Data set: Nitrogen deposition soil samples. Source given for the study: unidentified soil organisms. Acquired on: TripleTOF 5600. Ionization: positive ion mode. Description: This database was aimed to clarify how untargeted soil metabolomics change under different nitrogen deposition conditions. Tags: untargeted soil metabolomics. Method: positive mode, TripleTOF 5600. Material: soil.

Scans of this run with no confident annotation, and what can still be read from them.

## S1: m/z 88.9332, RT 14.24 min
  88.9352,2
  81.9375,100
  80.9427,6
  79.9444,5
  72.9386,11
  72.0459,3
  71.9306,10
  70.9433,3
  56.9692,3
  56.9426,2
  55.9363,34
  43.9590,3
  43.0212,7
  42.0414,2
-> Reads as inorganic or metal-containing ion. (p = 0.80)

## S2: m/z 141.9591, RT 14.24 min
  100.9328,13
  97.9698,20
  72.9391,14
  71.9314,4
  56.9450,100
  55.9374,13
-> Reads as inorganic or metal-containing ion. (p = 0.80)

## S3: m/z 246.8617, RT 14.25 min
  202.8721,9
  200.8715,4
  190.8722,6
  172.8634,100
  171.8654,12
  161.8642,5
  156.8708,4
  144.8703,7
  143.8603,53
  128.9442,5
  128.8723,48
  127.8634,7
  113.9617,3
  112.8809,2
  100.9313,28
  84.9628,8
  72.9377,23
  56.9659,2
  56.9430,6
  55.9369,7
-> Reads as inorganic or metal-containing ion. (p = 0.80)

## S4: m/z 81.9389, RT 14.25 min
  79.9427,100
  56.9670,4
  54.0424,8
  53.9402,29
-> Reads as inorganic or metal-containing ion. (p = 0.80)

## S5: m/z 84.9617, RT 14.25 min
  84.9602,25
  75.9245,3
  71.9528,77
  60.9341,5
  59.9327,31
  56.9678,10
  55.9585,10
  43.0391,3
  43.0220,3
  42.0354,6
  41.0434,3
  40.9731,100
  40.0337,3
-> Reads as inorganic or metal-containing ion. (p = 0.80)

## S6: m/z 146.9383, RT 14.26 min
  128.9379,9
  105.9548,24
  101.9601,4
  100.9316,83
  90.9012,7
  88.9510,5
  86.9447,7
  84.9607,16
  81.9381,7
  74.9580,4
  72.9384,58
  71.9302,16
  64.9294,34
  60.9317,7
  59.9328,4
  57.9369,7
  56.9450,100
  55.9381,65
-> Reads as inorganic or metal-containing ion. (p = 0.80)

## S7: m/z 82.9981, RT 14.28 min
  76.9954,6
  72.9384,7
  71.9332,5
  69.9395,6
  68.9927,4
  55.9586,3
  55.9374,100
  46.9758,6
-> Reads as inorganic or metal-containing ion. (p = 0.80)

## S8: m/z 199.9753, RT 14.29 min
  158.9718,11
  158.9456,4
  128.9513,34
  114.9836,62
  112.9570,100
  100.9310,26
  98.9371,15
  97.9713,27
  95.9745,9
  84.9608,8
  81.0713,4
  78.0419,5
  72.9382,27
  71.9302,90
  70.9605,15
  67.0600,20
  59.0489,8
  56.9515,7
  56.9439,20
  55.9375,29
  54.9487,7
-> Reads as inorganic or metal-containing ion. (p = 0.80)

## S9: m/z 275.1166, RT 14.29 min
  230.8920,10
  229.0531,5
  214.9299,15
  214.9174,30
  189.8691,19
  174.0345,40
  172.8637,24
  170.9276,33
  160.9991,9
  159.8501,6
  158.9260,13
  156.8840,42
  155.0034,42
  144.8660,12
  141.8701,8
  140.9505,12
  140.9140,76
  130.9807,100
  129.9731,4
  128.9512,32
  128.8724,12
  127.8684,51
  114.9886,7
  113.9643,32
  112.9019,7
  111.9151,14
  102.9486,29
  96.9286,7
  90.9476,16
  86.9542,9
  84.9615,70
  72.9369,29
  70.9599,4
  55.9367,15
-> Reads as inorganic or metal-containing ion. This scan alone may not settle the call. (p = 0.73)

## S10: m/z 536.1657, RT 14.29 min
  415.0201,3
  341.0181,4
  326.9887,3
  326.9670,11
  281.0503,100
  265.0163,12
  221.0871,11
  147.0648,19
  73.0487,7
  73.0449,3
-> Reads as siloxane background ion. (p = 0.95)

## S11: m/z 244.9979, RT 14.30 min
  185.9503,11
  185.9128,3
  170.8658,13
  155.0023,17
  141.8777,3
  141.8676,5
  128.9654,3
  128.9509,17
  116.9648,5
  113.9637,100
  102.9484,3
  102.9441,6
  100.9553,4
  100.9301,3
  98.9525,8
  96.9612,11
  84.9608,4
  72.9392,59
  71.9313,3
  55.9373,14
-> Reads as metal adduct ion. (p = 0.56)

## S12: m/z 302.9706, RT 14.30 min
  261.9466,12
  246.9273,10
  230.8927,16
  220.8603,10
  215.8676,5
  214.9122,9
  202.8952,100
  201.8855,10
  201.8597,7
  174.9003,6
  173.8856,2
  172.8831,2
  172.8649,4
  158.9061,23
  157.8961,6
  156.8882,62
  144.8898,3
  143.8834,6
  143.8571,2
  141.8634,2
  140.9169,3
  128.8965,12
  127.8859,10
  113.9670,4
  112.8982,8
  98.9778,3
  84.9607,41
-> Reads as inorganic or metal-containing ion. (p = 0.80)

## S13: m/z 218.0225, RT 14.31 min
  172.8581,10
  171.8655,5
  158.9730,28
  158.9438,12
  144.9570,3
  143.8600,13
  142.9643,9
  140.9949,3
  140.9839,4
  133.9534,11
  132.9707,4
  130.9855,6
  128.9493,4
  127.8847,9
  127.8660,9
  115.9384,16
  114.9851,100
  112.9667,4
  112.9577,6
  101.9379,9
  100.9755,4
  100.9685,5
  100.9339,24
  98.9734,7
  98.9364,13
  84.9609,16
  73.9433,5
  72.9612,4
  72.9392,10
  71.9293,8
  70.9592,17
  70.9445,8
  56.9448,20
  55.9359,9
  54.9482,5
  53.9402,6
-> Reads as inorganic or metal-containing ion. (p = 0.80)

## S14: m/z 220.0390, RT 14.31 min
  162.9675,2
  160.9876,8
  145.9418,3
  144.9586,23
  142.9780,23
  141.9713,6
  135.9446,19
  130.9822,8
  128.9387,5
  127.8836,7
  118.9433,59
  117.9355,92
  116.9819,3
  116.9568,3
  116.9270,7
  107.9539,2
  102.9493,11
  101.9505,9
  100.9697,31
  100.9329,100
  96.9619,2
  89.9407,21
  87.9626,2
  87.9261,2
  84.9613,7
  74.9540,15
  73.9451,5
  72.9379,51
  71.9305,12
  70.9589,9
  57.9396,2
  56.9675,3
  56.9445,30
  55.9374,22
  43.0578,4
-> Reads as inorganic or metal-containing ion. (p = 0.80)

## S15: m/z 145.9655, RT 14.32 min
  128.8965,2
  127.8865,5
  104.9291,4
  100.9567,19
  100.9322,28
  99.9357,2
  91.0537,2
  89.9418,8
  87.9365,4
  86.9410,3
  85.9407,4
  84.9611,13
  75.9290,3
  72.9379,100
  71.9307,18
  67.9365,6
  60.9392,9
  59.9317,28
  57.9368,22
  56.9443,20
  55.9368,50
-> Reads as inorganic or metal-containing ion. (p = 0.80)
